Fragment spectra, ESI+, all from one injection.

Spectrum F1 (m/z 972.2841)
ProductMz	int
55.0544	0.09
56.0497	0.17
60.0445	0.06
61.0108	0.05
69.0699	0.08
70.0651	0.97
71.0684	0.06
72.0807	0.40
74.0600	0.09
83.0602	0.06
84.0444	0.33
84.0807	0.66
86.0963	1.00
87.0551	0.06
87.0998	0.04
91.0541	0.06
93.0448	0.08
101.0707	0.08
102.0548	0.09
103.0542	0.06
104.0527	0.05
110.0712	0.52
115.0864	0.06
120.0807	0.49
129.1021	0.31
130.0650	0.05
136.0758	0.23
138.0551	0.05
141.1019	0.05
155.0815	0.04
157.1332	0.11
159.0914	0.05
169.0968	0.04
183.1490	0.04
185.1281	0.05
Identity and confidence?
Low-mass fragments fit 86.0963 C5H12N+, 84.0807 C5H10N+, 70.0651 C4H8N+. Often a marker: 86.0963 (leucine or isoleucine immonium), 84.0807 (lysine or pipecolate immonium), 70.0651 (proline immonium); isomers are possible. No confident formula. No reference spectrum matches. Retention 5.4 min.

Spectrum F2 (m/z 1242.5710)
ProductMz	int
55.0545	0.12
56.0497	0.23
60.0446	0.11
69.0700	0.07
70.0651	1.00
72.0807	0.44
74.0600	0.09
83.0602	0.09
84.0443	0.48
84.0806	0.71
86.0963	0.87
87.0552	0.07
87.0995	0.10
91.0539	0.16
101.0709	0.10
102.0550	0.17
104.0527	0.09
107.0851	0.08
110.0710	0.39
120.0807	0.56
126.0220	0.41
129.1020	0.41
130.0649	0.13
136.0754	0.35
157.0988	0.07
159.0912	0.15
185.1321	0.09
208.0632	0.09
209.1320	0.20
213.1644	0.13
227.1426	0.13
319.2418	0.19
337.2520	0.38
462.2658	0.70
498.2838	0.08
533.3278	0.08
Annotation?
Low-mass fragments fit 86.0963 C5H12N+, 84.0806 C5H10N+, 70.0651 C4H8N+. Often a marker: 86.0963 (leucine or isoleucine immonium), 84.0806 (lysine or pipecolate immonium), 70.0651 (proline immonium); isomers are possible. No confident formula. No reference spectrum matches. Retention 5.3 min.

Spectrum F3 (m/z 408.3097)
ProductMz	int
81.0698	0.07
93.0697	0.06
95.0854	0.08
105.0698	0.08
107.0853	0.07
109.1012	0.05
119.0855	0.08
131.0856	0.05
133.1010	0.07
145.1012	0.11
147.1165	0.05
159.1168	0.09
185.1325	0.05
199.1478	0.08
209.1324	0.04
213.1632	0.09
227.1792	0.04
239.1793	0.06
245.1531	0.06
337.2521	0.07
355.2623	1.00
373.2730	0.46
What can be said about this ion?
Precursor loses H2O + NH3 to 373.2730. Tentatively 7alpha-hydroxy-3-oxo-5beta-cholan-24-oate, CC(CCC(=O)O)C1CCC2C3C(O)CC4CC(=O)CCC4(C)C3CCC12C or a related isomer (C24H38O4, [M+NH4]+). Likely class: Steroids and steroid derivatives. (p = 0.67). Retention 6.1 min.
Candidates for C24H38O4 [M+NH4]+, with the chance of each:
30% Apocholic acid, CC(CCC(=O)O)C1CCC2=C3CCC4CC(O)CCC4(C)C3CC(O)C21C
12% 7alpha-hydroxy-3-oxo-5beta-cholan-24-oate, CC(CCC(=O)O)C1CCC2C3C(O)CC4CC(=O)CCC4(C)C3CCC12C
58% other

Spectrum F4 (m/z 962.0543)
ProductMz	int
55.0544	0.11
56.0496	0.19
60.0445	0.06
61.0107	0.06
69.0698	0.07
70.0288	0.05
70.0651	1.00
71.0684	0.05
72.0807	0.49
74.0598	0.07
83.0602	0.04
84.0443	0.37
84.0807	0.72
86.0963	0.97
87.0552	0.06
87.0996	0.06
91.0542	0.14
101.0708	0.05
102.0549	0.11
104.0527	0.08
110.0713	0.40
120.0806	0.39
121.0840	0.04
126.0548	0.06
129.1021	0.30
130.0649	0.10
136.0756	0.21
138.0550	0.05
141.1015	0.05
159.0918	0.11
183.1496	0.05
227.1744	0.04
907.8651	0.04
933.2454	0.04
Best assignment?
Low-mass fragments fit 86.0963 C5H12N+, 84.0807 C5H10N+, 70.0651 C4H8N+. Often a marker: 86.0963 (leucine or isoleucine immonium), 84.0807 (lysine or pipecolate immonium), 70.0651 (proline immonium); isomers are possible. No confident formula. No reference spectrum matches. Retention 5.5 min.

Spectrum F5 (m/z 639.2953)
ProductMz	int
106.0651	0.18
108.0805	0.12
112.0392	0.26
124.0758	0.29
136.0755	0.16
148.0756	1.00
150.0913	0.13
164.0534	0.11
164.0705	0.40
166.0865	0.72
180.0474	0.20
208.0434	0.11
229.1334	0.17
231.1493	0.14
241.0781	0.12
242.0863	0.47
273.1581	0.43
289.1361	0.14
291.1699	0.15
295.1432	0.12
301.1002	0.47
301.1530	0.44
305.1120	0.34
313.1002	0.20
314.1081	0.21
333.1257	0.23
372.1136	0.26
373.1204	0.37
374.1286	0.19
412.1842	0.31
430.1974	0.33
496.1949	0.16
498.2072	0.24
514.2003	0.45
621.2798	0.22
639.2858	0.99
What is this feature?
Low-mass fragments fit 166.0865 C9H12NO2+, 124.0758 C7H10NO+, 112.0392 C5H6NO2+. No confident formula. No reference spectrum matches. Retention 5.4 min.

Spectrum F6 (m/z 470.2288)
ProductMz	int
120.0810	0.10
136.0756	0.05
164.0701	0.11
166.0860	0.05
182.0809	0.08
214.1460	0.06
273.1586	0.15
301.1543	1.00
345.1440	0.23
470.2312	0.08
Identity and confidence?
Low-mass fragments fit 136.0756 C8H10NO+, 120.0810 C8H10N+. Candidate ion formulas, none certain: C25H32N3O6+ (score 0.41, explains 100%). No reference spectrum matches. Retention 5.3 min.

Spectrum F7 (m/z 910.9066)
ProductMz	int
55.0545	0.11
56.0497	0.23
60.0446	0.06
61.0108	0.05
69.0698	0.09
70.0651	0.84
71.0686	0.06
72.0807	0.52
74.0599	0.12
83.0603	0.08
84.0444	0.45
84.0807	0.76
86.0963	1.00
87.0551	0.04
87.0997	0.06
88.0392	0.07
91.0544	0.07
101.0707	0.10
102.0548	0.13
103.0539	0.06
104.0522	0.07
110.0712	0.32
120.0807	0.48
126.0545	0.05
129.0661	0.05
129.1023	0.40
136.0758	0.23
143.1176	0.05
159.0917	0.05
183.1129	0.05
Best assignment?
Low-mass fragments fit 86.0963 C5H12N+, 84.0807 C5H10N+, 70.0651 C4H8N+. Often a marker: 86.0963 (leucine or isoleucine immonium), 84.0807 (lysine or pipecolate immonium), 70.0651 (proline immonium); isomers are possible. No confident formula. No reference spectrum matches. Retention 5.4 min.

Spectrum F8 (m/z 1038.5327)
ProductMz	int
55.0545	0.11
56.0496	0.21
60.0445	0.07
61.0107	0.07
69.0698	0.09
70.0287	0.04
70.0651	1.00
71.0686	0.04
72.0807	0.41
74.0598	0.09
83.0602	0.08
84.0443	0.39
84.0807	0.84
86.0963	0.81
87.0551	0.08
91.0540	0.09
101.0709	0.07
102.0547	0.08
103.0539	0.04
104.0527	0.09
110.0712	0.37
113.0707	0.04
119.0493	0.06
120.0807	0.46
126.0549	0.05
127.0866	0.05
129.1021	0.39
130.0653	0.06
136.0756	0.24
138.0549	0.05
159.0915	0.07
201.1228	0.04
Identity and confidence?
Low-mass fragments fit 86.0963 C5H12N+, 84.0807 C5H10N+, 70.0651 C4H8N+. Often a marker: 86.0963 (leucine or isoleucine immonium), 84.0807 (lysine or pipecolate immonium), 70.0651 (proline immonium); isomers are possible. No confident formula. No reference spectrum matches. Retention 5.2 min.

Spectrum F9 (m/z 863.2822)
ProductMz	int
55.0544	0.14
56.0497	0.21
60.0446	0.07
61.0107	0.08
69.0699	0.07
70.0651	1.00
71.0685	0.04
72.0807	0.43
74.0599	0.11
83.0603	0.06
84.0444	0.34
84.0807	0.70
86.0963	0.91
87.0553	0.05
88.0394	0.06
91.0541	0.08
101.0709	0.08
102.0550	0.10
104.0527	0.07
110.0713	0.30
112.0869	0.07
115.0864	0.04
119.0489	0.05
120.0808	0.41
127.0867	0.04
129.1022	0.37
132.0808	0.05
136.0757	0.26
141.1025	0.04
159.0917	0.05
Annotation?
Low-mass fragments fit 86.0963 C5H12N+, 84.0807 C5H10N+, 70.0651 C4H8N+. Often a marker: 86.0963 (leucine or isoleucine immonium), 84.0807 (lysine or pipecolate immonium), 70.0651 (proline immonium); isomers are possible. No confident formula. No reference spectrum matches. Retention 5.2 min.

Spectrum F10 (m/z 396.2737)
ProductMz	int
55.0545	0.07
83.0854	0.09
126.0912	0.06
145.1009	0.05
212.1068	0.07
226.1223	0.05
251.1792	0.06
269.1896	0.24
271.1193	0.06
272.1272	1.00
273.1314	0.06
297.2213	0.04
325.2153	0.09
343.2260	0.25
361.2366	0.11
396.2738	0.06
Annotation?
Precursor loses H2O + NH3 to 361.2366. Tentative composition C22H38NO5+. Much of the strong signal is not assigned to this ion. Retention 5.6 min.

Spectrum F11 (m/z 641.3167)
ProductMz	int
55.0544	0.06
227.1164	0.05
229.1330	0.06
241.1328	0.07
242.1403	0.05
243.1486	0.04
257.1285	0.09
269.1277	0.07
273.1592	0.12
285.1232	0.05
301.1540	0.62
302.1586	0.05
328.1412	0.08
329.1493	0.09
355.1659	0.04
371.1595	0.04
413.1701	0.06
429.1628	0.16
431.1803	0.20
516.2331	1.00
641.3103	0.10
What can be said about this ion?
Low-mass fragments fit 55.0544 C4H7+. Candidate ion formulas, none certain: C33H45N4O9+ (score 0.11, explains 97%). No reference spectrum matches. Retention 6.0 min.

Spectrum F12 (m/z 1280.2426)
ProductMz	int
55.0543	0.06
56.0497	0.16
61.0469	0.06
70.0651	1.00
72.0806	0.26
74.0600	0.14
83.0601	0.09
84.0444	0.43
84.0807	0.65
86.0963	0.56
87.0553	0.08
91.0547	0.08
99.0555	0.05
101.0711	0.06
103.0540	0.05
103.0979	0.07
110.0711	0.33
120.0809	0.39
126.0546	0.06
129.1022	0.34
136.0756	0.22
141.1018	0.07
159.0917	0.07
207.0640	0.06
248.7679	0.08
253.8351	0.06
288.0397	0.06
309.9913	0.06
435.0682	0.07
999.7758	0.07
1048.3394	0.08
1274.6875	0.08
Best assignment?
Low-mass fragments fit 86.0963 C5H12N+, 84.0807 C5H10N+, 70.0651 C4H8N+. Often a marker: 86.0963 (leucine or isoleucine immonium), 84.0807 (lysine or pipecolate immonium), 70.0651 (proline immonium); isomers are possible. No confident formula. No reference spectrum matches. Retention 5.4 min.

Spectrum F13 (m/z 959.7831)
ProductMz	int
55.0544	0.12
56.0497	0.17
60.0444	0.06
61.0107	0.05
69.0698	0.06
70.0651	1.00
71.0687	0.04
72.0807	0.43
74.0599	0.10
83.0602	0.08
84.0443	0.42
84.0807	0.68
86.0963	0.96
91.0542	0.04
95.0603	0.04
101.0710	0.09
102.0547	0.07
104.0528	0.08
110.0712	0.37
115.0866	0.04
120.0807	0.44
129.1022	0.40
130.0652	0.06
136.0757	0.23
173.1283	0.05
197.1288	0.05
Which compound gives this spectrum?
Low-mass fragments fit 86.0963 C5H12N+, 84.0807 C5H10N+, 70.0651 C4H8N+. Often a marker: 86.0963 (leucine or isoleucine immonium), 84.0807 (lysine or pipecolate immonium), 70.0651 (proline immonium); isomers are possible. No confident formula. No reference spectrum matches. Retention 5.5 min.

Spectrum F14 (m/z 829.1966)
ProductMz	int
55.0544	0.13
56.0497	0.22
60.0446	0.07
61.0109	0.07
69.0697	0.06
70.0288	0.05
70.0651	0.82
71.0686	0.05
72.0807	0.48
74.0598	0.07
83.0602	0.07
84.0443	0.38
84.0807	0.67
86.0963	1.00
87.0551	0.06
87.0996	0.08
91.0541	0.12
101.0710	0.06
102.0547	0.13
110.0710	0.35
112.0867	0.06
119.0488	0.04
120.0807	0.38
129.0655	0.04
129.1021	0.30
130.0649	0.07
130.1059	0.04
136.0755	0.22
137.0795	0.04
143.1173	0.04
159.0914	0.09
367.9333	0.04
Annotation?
Low-mass fragments fit 86.0963 C5H12N+, 84.0807 C5H10N+, 70.0651 C4H8N+. Often a marker: 86.0963 (leucine or isoleucine immonium), 84.0807 (lysine or pipecolate immonium), 70.0651 (proline immonium); isomers are possible. No confident formula. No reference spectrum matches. Retention 5.2 min.

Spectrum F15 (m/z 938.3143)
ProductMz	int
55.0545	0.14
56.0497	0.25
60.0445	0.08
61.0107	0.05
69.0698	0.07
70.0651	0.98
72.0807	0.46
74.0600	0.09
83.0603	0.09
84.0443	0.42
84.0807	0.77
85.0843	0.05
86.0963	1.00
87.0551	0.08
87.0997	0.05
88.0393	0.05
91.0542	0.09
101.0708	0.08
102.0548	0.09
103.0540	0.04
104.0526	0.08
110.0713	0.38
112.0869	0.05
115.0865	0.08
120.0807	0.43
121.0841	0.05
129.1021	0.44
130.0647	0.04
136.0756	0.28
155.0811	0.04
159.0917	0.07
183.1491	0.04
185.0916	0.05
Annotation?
Low-mass fragments fit 86.0963 C5H12N+, 84.0807 C5H10N+, 70.0651 C4H8N+. Often a marker: 86.0963 (leucine or isoleucine immonium), 84.0807 (lysine or pipecolate immonium), 70.0651 (proline immonium); isomers are possible. No confident formula. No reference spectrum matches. Retention 5.3 min.

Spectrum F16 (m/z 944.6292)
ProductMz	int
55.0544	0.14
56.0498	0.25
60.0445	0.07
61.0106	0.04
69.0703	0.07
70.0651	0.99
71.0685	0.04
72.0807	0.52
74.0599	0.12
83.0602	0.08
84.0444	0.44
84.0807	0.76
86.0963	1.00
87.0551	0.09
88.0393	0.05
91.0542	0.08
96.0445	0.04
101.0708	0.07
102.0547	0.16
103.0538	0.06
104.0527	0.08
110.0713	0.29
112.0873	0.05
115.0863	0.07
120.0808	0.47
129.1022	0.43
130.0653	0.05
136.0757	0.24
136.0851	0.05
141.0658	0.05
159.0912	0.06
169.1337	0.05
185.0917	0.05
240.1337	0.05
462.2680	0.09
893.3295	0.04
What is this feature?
Low-mass fragments fit 86.0963 C5H12N+, 84.0807 C5H10N+, 70.0651 C4H8N+. Often a marker: 86.0963 (leucine or isoleucine immonium), 84.0807 (lysine or pipecolate immonium), 70.0651 (proline immonium); isomers are possible. No confident formula. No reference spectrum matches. Retention 5.4 min.

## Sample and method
Sample origin: Mus musculus
Mass spectrometer: Q Exactive
Project: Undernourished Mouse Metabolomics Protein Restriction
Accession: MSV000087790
